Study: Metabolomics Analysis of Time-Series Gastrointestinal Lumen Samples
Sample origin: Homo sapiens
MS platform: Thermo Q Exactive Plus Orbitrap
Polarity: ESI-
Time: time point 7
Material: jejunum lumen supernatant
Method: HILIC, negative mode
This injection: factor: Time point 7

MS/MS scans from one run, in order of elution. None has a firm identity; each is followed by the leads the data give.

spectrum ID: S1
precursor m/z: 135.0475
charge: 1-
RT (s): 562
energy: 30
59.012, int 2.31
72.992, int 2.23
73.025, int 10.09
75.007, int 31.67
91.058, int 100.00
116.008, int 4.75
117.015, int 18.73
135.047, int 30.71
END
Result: Neutral losses: CO2 to 91.058.

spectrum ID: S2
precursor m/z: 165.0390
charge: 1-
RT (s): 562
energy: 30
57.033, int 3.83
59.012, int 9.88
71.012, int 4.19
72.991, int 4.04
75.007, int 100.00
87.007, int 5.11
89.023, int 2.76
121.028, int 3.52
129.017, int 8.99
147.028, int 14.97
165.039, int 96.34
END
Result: Likely Xylonic acid, O=C(O)C(O)C(O)C(O)CO (C5H10O6, [M-H]-). Estimated probability 0.78.
Possible structures for C5H10O6 [M-H]- (probability): Xylonic acid, O=C(O)C(O)C(O)C(O)CO, p=78%; none of these, p=22%
Annotated peaks: 165.039 = C5H9O6- (precursor); 147.028 = C5H7O5- (H2O lost); 129.017 = C5H5O4- (2 H2O lost); 87.007 = C3H3O3- (C2H6O3 lost); 75.007 = C2H3O3- (C3H6O3 lost); 72.991 = C2HO3- (C3H8O3 lost); 71.012 = C3H3O2- (C2H6O4 lost); 59.012 = C2H3O2- acetate or sugar cross-ring ion

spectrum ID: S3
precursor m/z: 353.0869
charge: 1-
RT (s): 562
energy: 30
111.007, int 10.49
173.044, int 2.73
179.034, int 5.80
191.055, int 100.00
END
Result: Likely Chlorogenic Acid, O=C(C=Cc1ccc(O)c(O)c1)OC1CC(O)(C(=O)O)CC(O)C1O (C16H18O9, [M-H]-). Estimated probability 0.88.
Possible structures for C16H18O9 [M-H]- (probability): Chlorogenic Acid, O=C(C=Cc1ccc(O)c(O)c1)OC1CC(O)(C(=O)O)CC(O)C1O, p=88%; none of these, p=12%
Annotated peaks: 191.055 = C7H11O6- quinate; 179.034 = C9H7O4- caffeate; 111.007 = C5H3O3-

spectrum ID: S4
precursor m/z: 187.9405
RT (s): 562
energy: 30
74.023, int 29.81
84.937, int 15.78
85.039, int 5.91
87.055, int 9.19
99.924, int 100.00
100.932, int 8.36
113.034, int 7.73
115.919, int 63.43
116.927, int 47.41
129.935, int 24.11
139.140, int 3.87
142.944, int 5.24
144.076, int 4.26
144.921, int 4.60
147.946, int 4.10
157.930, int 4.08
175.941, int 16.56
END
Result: Likely inorganic or metal-containing ion. Estimated probability 0.80.

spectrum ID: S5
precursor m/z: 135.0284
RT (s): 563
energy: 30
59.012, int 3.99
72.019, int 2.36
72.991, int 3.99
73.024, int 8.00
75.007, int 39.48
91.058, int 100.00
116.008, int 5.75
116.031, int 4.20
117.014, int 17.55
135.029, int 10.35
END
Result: Ion formula C4H7O5-; adduct and structure open. The spectrum may be mixed.

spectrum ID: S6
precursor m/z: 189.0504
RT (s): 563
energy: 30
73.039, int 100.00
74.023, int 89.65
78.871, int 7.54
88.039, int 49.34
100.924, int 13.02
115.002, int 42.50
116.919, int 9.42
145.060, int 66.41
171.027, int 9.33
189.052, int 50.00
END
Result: Likely Glycyl-dl-aspartic acid, NCC(=O)NC(CC(=O)O)C(=O)O or a close isomer (C6H10N2O5, [M-H]-). Estimated probability 0.73.
Possible structures for C6H10N2O5 [M-H]- (probability): Glycyl-dl-aspartic acid, NCC(=O)NC(CC(=O)O)C(=O)O, p=73%; none of these, p=27%
Annotated peaks: 189.052 = C6H9N2O5- (precursor); 145.060 = C5H9N2O3- (CO2 lost); 115.002 = C4H3O4- (C2H6N2O lost); 88.039 = C3H6NO2- (C3H3NO3 lost); 74.023 = C2H4NO2- (C4H5NO3 lost); 73.039 = C2H5N2O- (C4H4O4 lost)

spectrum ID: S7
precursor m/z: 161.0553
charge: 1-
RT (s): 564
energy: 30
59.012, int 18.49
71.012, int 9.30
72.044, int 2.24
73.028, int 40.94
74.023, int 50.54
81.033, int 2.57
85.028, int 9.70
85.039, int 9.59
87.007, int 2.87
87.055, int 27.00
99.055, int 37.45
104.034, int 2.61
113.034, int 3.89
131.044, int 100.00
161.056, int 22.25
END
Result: Neutral losses: CH2O to 131.044, C2H2O3 to 87.055. By mass alone: 87.055 C3H7N2O-, 85.039 C3H5N2O-, 74.023 C2H4NO2-, 73.028 C3H5O2-, 71.012 C3H3O2-, 59.012 C2H3O2-. Often a marker: 74.023 (glycinate); isomers are possible.

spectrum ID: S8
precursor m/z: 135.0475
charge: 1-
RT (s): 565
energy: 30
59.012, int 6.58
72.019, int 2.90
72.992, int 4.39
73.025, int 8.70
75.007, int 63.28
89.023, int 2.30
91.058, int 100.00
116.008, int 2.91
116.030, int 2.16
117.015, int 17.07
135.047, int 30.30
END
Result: Neutral losses: CO2 to 91.058. By mass alone: 59.012 C2H3O2-.

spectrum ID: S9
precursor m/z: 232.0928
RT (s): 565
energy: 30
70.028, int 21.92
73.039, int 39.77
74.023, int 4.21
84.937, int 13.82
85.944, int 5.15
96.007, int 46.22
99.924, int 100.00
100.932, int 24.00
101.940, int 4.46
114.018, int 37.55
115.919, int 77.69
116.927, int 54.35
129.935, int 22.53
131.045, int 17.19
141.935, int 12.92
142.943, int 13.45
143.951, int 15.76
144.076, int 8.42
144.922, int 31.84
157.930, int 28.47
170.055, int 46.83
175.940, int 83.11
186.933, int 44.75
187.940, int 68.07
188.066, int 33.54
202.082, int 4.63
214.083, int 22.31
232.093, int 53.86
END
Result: Ion C8H14N3O5-, likely [M-H]- of C8H15N3O5; structure open. Much of the strong signal is not assigned to this ion. The spectrum may be mixed.

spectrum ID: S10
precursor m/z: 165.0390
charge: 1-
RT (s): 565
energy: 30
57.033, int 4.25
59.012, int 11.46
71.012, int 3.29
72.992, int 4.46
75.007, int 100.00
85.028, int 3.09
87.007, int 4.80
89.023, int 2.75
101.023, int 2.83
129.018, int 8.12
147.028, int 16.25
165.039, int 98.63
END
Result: Likely Xylonic acid, O=C(O)C(O)C(O)C(O)CO (C5H10O6, [M-H]-). Likely class: Organooxygen compounds. Estimated probability 0.78.
Possible structures for C5H10O6 [M-H]- (probability): Xylonic acid, O=C(O)C(O)C(O)C(O)CO, p=78%; none of these, p=22%
Annotated peaks: 165.039 = C5H9O6- (precursor); 147.028 = C5H7O5- (H2O lost); 129.018 = C5H5O4- (2 H2O lost); 87.007 = C3H3O3- (C2H6O3 lost); 75.007 = C2H3O3- (C3H6O3 lost); 72.992 = C2HO3- (C3H8O3 lost); 59.012 = C2H3O2- acetate or sugar cross-ring ion; 57.033 = C3H5O- (C2H4O5 lost)

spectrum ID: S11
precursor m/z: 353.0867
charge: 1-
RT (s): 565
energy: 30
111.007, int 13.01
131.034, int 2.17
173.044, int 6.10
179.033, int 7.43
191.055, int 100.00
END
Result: Likely Chlorogenic Acid, O=C(C=Cc1ccc(O)c(O)c1)OC1CC(O)(C(=O)O)CC(O)C1O (C16H18O9, [M-H]-). Likely class: Organooxygen compounds. Estimated probability 0.87.
Possible structures for C16H18O9 [M-H]- (probability): Chlorogenic Acid, O=C(C=Cc1ccc(O)c(O)c1)OC1CC(O)(C(=O)O)CC(O)C1O, p=87%; none of these, p=13%
Annotated peaks: 191.055 = C7H11O6- quinate; 179.033 = C9H7O4- caffeate; 173.044 = C7H9O5- from *C1CC(O)(C(=O)O)CC(O)C1O; 111.007 = C5H3O3-

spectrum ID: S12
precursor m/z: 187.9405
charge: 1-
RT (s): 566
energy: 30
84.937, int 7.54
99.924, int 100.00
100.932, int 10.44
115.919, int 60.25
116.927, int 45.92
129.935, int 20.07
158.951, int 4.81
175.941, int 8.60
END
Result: Likely inorganic or metal-containing ion. Estimated probability 0.80.

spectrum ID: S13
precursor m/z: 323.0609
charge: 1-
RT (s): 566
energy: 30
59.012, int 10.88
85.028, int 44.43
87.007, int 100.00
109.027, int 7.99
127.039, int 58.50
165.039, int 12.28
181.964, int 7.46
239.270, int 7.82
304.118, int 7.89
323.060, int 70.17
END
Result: Ion C11H15O11-, likely [M-H]- of C11H16O11; structure open. A better scan would help confirm this. Estimated probability 0.89.
Possible structures for C11H16O11 [M-H]- (probability): O=C(O)CC(O)(CC(=O)C(=O)C(O)C(O)C(O)CO)C(=O)O (in silico), p=6%; CC(=O)C(=O)OOC(=O)CC1(O)OC(CO)C(O)C(O)C1O, p=4%; none of these, p=90%
Annotated peaks: 323.060 = C11H15O11- (precursor); 165.039 = C5H9O6- (C6H6O5 lost); 127.039 = C6H7O3- (C5H8O8 lost); 109.027 = C6H5O2-; 87.007 = C3H3O3-; 85.028 = C4H5O2-; 59.012 = C2H3O2-

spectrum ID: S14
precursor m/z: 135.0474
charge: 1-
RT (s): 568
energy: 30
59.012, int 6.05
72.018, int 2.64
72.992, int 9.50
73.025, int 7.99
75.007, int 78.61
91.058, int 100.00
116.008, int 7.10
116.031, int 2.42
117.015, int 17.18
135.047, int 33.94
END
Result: Neutral losses: CO2 to 91.058. By mass alone: 59.012 C2H3O2-.

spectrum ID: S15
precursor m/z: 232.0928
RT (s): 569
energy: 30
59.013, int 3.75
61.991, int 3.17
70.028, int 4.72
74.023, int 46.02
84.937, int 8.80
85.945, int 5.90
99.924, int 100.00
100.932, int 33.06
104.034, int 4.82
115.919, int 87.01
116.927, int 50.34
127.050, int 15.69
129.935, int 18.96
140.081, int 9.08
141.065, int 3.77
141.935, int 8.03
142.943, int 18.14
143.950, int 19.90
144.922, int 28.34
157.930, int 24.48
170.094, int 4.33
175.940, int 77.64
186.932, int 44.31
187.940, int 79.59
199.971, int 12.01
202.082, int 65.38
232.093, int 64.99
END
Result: Ion C8H14N3O5-, likely [M-H]- of C8H15N3O5; structure open. Much of the strong signal is not assigned to this ion. The spectrum may be mixed.

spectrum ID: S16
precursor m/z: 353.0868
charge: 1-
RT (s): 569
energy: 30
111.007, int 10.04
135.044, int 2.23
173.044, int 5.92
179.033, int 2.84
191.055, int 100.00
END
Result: Likely Chlorogenic Acid, O=C(C=Cc1ccc(O)c(O)c1)OC1CC(O)(C(=O)O)CC(O)C1O (C16H18O9, [M-H]-). Likely class: Organooxygen compounds. Estimated probability 0.88.
Possible structures for C16H18O9 [M-H]- (probability): Chlorogenic Acid, O=C(C=Cc1ccc(O)c(O)c1)OC1CC(O)(C(=O)O)CC(O)C1O, p=88%; none of these, p=12%
Annotated peaks: 191.055 = C7H11O6- quinate; 173.044 = C7H9O5- from *C1CC(O)(C(=O)O)CC(O)C1O; 111.007 = C5H3O3-

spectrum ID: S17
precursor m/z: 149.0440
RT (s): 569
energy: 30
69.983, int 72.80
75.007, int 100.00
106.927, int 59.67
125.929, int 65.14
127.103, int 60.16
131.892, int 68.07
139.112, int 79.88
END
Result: Best ion formula, uncertain: C5H9O5-. A better scan would help confirm this. Much of the strong signal is not assigned to this ion.

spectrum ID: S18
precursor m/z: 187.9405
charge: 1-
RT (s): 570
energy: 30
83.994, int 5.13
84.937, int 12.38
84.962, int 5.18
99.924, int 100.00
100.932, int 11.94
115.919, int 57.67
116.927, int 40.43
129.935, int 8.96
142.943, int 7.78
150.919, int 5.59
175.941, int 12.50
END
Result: Likely inorganic or metal-containing ion. Estimated probability 0.80.

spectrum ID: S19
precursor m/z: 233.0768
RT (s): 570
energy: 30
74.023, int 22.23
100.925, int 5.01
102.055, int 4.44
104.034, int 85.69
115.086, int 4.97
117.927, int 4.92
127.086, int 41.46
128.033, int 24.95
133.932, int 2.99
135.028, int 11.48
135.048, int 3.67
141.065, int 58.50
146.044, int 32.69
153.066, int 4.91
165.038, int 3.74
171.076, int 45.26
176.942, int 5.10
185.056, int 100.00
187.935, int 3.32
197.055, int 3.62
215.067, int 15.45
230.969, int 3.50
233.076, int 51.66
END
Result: Tentatively H-glu-ser-oh, NC(CCC(=O)O)C(=O)NC(CO)C(=O)O or a related isomer (C8H14N2O6, [M-H]-). Likely class: Carboxylic acids and derivatives. Estimated probability 0.53.
Possible structures for C8H14N2O6 [M-H]- (probability): H-glu-ser-oh, NC(CCC(=O)O)C(=O)NC(CO)C(=O)O, p=53%; NC(CCC(=O)NC(CO)C(=O)O)C(=O)O, p=12%; none of these, p=35%
Annotated peaks: 233.076 = C8H13N2O6- (precursor); 215.067 = C8H11N2O5- (H2O lost); 185.056 = C7H9N2O4- (CH4O2 lost); 171.076 = C7H11N2O3- (CH2O3 lost); 153.066 = C7H9N2O2- (CH4O4 lost); 146.044 = C5H8NO4- (C3H5NO2 lost); 141.065 = C6H9N2O2- (C2H4O4 lost); 135.028 = C4H7O5- (C4H6N2O lost); 128.033 = C5H6NO3- (C3H7NO3 lost); 127.086 = C6H11N2O- (C2H2O5 lost); 115.086 = C5H11N2O- (C3H2O5 lost); 104.034 = C3H6NO3- (C5H7NO3 lost); 102.055 = C4H8NO2- (C4H5NO4 lost); 74.023 = C2H4NO2- (C6H9NO4 lost)
